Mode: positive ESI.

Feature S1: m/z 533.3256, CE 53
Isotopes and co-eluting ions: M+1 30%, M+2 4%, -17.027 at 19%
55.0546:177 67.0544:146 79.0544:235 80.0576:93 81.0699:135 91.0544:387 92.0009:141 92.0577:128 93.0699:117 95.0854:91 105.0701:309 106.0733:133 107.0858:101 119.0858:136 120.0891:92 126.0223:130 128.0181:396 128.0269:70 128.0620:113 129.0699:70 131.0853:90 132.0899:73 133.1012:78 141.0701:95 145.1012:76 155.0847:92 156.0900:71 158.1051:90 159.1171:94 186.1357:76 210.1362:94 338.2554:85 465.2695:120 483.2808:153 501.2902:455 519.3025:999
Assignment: Ion formula C26H49N2O7S+; adduct and structure open. This ion alone may not settle the call. It comes off at 414 s.
Peaks: m/z 159.1171 C12H15+ | m/z 155.0847 C12H11+ | m/z 145.1012 C11H13+ | m/z 141.0701 C11H9+ | m/z 133.1012 C10H13+ | m/z 131.0853 C10H11+ | m/z 129.0699 C10H9+ | m/z 128.0620 C10H8+• | m/z 126.0223 C2H8NO3S+ | m/z 119.0858 C9H11+ | m/z 107.0858 C8H11+ | m/z 105.0701 C8H9+ | m/z 95.0854 C7H11+ | m/z 93.0699 C7H9+ | m/z 92.0009 C4N2O+• | m/z 91.0544 C7H7+ | m/z 81.0699 C6H9+ | m/z 79.0544 C6H7+ | m/z 67.0544 C5H7+ | m/z 55.0546 C4H7+

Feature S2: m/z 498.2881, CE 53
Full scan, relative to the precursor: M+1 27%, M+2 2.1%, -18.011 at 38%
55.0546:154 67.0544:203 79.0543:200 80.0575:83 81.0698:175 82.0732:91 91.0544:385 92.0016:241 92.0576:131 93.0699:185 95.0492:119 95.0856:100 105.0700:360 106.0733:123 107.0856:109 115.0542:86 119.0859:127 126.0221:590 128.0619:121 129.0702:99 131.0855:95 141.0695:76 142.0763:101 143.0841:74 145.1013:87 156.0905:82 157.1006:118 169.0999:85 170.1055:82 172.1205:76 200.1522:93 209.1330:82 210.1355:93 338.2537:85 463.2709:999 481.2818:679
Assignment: Ion formula C26H44NO6S+; adduct and structure open. This ion alone may not settle the call. It comes off at 414 s.
Peaks: m/z 338.2537 C16H36NO6+ | m/z 209.1330 C16H17+ | m/z 157.1006 C12H13+ | m/z 145.1013 C11H13+ | m/z 141.0695 C11H9+ | m/z 131.0855 C10H11+ | m/z 129.0702 C10H9+ | m/z 128.0619 C10H8+• | m/z 126.0221 C2H8NO3S+ | m/z 119.0859 C9H11+ | m/z 115.0542 C9H7+ | m/z 107.0856 C8H11+ | m/z 105.0700 C8H9+ | m/z 95.0856 C7H11+ | m/z 95.0492 C6H7O+ | m/z 93.0699 C7H9+ | m/z 91.0544 C7H7+ | m/z 81.0698 C6H9+ | m/z 79.0543 C6H7+ | m/z 67.0544 C5H7+ | m/z 55.0546 C4H7+

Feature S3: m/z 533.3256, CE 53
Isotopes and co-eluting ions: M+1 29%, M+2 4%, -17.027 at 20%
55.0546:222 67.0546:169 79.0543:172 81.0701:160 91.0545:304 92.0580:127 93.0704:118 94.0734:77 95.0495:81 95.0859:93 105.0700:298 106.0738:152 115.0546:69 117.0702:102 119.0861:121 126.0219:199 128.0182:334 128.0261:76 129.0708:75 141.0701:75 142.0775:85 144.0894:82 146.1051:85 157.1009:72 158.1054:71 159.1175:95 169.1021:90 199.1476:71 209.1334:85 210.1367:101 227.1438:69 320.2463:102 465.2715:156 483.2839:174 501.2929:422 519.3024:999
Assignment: Ion formula C26H49N2O7S+; adduct and structure open. This ion alone may not settle the call. It comes off at 417 s.
Peaks: m/z 320.2463 C19H32N2O2+• | m/z 227.1438 C16H19O+ | m/z 210.1367 C11H18N2O2+• | m/z 209.1334 C16H17+ | m/z 199.1476 C15H19+ | m/z 169.1021 C13H13+ | m/z 159.1175 C12H15+ | m/z 157.1009 C12H13+ | m/z 141.0701 C11H9+ | m/z 129.0708 C10H9+ | m/z 128.0182 CH6NO6+ | m/z 126.0219 C2H8NO3S+ | m/z 119.0861 C9H11+ | m/z 117.0702 C9H9+ | m/z 115.0546 C9H7+ | m/z 105.0700 C8H9+ | m/z 95.0859 C7H11+ | m/z 95.0495 C6H7O+ | m/z 93.0704 C7H9+ | m/z 91.0545 C7H7+ | m/z 81.0701 C6H9+ | m/z 79.0543 C6H7+ | m/z 67.0546 C5H7+ | m/z 55.0546 C4H7+

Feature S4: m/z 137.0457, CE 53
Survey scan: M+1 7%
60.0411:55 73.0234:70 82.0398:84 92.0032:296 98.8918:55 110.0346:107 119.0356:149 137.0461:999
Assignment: Likely formula C5H4N4O ([M+H]+, ion C5H5N4O+). It comes off at 420 s.

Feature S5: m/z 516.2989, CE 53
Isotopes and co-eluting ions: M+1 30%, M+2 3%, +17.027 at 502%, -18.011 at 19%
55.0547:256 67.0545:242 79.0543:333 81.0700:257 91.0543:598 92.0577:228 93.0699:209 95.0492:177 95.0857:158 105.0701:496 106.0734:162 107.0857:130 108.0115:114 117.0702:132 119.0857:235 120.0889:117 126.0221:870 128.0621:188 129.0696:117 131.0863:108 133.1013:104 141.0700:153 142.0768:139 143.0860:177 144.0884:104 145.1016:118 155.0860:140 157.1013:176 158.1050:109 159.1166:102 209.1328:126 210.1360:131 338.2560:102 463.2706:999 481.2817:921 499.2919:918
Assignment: Ion formula C26H46NO7S+; adduct and structure open. It comes off at 423 s.
Peaks: m/z 209.1328 C16H17+ | m/z 159.1166 C12H15+ | m/z 157.1013 C12H13+ | m/z 155.0860 C12H11+ | m/z 145.1016 C11H13+ | m/z 143.0860 C11H11+ | m/z 141.0700 C11H9+ | m/z 133.1013 C10H13+ | m/z 131.0863 C10H11+ | m/z 129.0696 C10H9+ | m/z 128.0621 C10H8+• | m/z 126.0221 C2H8NO3S+ | m/z 119.0857 C9H11+ | m/z 117.0702 C9H9+ | m/z 108.0115 C2H6NO2S+ | m/z 107.0857 C8H11+ | m/z 105.0701 C8H9+ | m/z 95.0857 C7H11+ | m/z 95.0492 C6H7O+ | m/z 93.0699 C7H9+ | m/z 91.0543 C7H7+ | m/z 81.0700 C6H9+ | m/z 79.0543 C6H7+ | m/z 67.0545 C5H7+ | m/z 55.0547 C4H7+

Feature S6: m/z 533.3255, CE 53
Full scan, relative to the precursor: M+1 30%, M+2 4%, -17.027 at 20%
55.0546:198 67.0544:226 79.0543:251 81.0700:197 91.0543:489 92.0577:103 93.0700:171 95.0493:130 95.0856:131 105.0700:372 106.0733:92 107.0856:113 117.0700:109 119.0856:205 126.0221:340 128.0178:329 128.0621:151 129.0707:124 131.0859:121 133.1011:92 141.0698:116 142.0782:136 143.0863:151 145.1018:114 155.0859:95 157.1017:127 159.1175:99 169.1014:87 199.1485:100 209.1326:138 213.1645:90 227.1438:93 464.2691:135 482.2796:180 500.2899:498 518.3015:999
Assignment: Tentatively Taurocholic acid, CC(CCC(=O)NCCS(=O)(=O)O)C1CCC2C3C(O)CC4CC(O)CCC4(C)C3CC(O)C12C or a related isomer (C26H45NO7S, [M+NH4]+). It comes off at 423 s.
Peaks: m/z 518.3015 C25H46N2O7S+• | m/z 464.2691 C22H42NO7S+ loss of C4H7N | m/z 227.1438 C16H19O+ | m/z 213.1645 C16H21+ | m/z 199.1485 C15H19+ | m/z 169.1014 C13H13+ | m/z 159.1175 C12H15+ | m/z 157.1017 C12H13+ | m/z 155.0859 C12H11+ | m/z 145.1018 C11H13+ | m/z 143.0863 C11H11+ | m/z 142.0782 C11H10+• | m/z 141.0698 C11H9+ | m/z 133.1011 C10H13+ | m/z 131.0859 C10H11+ | m/z 129.0707 C10H9+ | m/z 128.0621 C10H8+• | m/z 126.0221 C2H8NO3S+ | m/z 119.0856 C9H11+ | m/z 117.0700 C9H9+ | m/z 107.0856 C8H11+ | m/z 105.0700 C8H9+ | m/z 95.0856 C7H11+ | m/z 95.0493 C6H7O+ | m/z 93.0700 C7H9+ | m/z 91.0543 C7H7+ | m/z 81.0700 C6H9+ | m/z 79.0543 C6H7+ | m/z 67.0544 C5H7+ | m/z 55.0546 C4H7+

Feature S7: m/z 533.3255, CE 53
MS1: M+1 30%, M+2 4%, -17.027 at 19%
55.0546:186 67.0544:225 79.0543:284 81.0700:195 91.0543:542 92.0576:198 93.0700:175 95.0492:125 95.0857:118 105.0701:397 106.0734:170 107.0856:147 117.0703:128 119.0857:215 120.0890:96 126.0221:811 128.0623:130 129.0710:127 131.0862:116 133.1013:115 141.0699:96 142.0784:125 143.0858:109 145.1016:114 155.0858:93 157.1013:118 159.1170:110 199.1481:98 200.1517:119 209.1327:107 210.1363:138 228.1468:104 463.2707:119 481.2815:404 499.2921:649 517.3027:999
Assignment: Ion formula probably C26H49N2O7S+. It comes off at 426 s.
Peaks: m/z 210.1363 C11H18N2O2+• | m/z 199.1481 C15H19+ | m/z 159.1170 C12H15+ | m/z 157.1013 C12H13+ | m/z 155.0858 C12H11+ | m/z 145.1016 C11H13+ | m/z 143.0858 C11H11+ | m/z 142.0784 C11H10+• | m/z 141.0699 C11H9+ | m/z 133.1013 C10H13+ | m/z 131.0862 C10H11+ | m/z 128.0623 C10H8+• | m/z 126.0221 C2H8NO3S+ | m/z 119.0857 C9H11+ | m/z 117.0703 C9H9+ | m/z 107.0856 C8H11+ | m/z 105.0701 C8H9+ | m/z 95.0857 C7H11+ | m/z 95.0492 C6H7O+ | m/z 93.0700 C7H9+ | m/z 91.0543 C7H7+ | m/z 81.0700 C6H9+ | m/z 79.0543 C6H7+ | m/z 67.0544 C5H7+ | m/z 55.0546 C4H7+

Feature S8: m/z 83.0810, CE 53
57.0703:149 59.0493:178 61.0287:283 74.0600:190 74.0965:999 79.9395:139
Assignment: No formula scored well. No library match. The spectrum may be mixed. It comes off at 427 s.

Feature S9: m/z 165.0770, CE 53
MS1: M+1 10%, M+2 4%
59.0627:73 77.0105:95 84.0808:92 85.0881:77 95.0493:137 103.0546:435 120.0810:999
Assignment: Ion formula C7H9N4O+; adduct and structure open. This scan alone may not settle the call. Much of the strong signal is not assigned to this ion. It comes off at 430 s.

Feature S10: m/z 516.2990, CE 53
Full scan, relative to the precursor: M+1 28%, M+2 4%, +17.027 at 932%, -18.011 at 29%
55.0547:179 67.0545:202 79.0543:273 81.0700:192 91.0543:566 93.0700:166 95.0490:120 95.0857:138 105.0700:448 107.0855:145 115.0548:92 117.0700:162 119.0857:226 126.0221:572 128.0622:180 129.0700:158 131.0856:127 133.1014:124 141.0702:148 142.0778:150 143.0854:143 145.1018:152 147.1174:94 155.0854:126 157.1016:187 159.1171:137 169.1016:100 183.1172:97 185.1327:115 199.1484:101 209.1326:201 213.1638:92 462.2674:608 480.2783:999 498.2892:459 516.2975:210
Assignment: Tentatively taurohyocholic acid, CC(CCC(=O)NCCS(=O)(=O)O)C1CCC2C3C(O)C(O)C4CC(O)CCC4(C)C3CCC12C or a related isomer (C26H45NO7S, [M+H]+). It comes off at 432 s.
Peaks: m/z 516.2975 precursor | m/z 498.2892 C26H44NO6S+ loss of H2O | m/z 480.2783 C26H42NO5S+ loss of 2 H2O | m/z 462.2674 C26H40NO4S+ loss of 3 H2O | m/z 213.1638 C16H21+ | m/z 209.1326 C16H17+ | m/z 199.1484 C15H19+ | m/z 185.1327 C14H17+ | m/z 183.1172 C14H15+ | m/z 169.1016 C13H13+ | m/z 159.1171 C12H15+ | m/z 157.1016 C12H13+ | m/z 155.0854 C12H11+ | m/z 147.1174 C11H15+ | m/z 145.1018 C11H13+ | m/z 143.0854 C11H11+ | m/z 142.0778 C11H10+• | m/z 141.0702 C11H9+ | m/z 133.1014 C10H13+ | m/z 131.0856 C10H11+ | m/z 129.0700 C10H9+ | m/z 128.0622 C10H8+• | m/z 126.0221 C2H8NO3S+ | m/z 119.0857 C9H11+ | m/z 117.0700 C9H9+ | m/z 115.0548 C9H7+ | m/z 107.0855 C8H11+ | m/z 105.0700 C8H9+ | m/z 95.0857 C7H11+ | m/z 95.0490 C6H7O+ | m/z 93.0700 C7H9+ | m/z 91.0543 C7H7+ | m/z 81.0700 C6H9+ | m/z 79.0543 C6H7+ | m/z 67.0545 C5H7+ | m/z 55.0547 C4H7+

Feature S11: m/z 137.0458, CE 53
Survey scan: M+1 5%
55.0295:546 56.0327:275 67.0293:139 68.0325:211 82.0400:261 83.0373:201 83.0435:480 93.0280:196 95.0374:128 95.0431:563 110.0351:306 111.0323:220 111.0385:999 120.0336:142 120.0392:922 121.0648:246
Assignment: Likely formula C5H4N4O ([M+H]+, ion C5H5N4O+). Much of the strong signal is not assigned to this ion. It comes off at 439 s.

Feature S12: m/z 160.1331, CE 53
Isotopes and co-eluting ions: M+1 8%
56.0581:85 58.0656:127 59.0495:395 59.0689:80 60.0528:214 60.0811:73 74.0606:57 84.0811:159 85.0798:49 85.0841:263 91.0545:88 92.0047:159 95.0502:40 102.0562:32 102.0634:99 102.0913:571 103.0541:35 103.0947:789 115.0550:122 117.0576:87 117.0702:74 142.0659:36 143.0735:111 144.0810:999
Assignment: Ion formula probably C8H18NO2+. Much of the strong signal is not assigned to this ion. It comes off at 446 s.

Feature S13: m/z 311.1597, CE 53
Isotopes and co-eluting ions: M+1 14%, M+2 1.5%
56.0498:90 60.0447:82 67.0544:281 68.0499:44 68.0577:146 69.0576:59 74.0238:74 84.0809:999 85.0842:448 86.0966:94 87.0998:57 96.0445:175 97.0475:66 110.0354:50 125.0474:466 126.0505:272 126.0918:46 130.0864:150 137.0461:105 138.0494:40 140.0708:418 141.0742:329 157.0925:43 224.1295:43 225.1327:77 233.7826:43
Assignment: Likely formula C15H22N2O5 ([M+H]+, ion C15H23N2O5+). Class: Carboxylic acids and derivatives. This scan alone may not settle the call. It comes off at 446 s.
Peaks: m/z 140.0708 C7H10NO2+ | m/z 130.0864 C6H12NO2+ | m/z 126.0918 C7H12NO+ | m/z 125.0474 C6H7NO2+• | m/z 96.0445 C5H6NO+ | m/z 86.0966 C5H12N+ | m/z 84.0809 C5H10N+ | m/z 74.0238 C2H4NO2+ | m/z 68.0499 C4H6N+ | m/z 67.0544 C5H7+ | m/z 60.0447 C2H6NO+ | m/z 56.0498 C3H6N+

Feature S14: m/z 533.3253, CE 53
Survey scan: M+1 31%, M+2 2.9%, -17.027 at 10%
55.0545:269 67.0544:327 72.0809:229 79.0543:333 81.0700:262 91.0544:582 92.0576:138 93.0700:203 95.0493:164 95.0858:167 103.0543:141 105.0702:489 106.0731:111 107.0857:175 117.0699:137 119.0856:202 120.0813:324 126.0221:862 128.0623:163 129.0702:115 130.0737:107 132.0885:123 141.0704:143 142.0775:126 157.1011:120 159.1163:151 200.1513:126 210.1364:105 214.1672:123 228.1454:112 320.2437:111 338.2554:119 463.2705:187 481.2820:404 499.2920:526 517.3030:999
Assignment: Ion formula probably C26H49N2O7S+. It comes off at 453 s.
Peaks: m/z 320.2437 C16H34NO5+ | m/z 210.1364 C11H18N2O2+• | m/z 159.1163 C12H15+ | m/z 157.1011 C12H13+ | m/z 142.0775 C11H10+• | m/z 141.0704 C11H9+ | m/z 129.0702 C10H9+ | m/z 128.0623 C10H8+• | m/z 126.0221 C2H8NO3S+ | m/z 120.0813 C8H10N+ | m/z 119.0856 C9H11+ | m/z 117.0699 C9H9+ | m/z 107.0857 C8H11+ | m/z 105.0702 C8H9+ | m/z 103.0543 C8H7+ | m/z 95.0858 C7H11+ | m/z 95.0493 C6H7O+ | m/z 93.0700 C7H9+ | m/z 91.0544 C7H7+ | m/z 81.0700 C6H9+ | m/z 79.0543 C6H7+ | m/z 72.0809 C4H10N+ | m/z 67.0544 C5H7+ | m/z 55.0545 C4H7+

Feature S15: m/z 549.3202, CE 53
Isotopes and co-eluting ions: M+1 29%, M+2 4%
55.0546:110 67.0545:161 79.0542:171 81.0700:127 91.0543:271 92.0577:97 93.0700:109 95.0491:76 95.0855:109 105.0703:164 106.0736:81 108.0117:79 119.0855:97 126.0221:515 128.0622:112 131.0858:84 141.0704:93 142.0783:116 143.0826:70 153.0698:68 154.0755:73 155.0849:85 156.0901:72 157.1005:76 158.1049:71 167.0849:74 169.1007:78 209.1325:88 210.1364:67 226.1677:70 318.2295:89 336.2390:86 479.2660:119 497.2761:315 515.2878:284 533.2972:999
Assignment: By mass alone: 141.0704 C11H9+, 131.0858 C10H11+, 119.0855 C9H11+, 105.0703 C8H9+, 95.0855 C7H11+, 95.0491 C6H7O+, 93.0700 C7H9+, 91.0543 C7H7+, 81.0700 C6H9+, 79.0542 C6H7+, 67.0545 C5H7+, 55.0546 C4H7+. No formula scored well. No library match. It comes off at 455 s.

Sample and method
Source: Mus musculus
Acquired on: Thermo Q Exactive Orbitrap
Preparation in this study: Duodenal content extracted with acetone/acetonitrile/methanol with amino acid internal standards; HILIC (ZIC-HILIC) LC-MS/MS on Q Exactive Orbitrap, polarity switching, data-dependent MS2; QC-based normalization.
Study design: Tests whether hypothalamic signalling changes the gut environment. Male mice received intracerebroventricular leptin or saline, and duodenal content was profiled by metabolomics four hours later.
Material: duodenum intestinal content
Treatment: vehicle (saline)
Time: 4 h after injection
Sample: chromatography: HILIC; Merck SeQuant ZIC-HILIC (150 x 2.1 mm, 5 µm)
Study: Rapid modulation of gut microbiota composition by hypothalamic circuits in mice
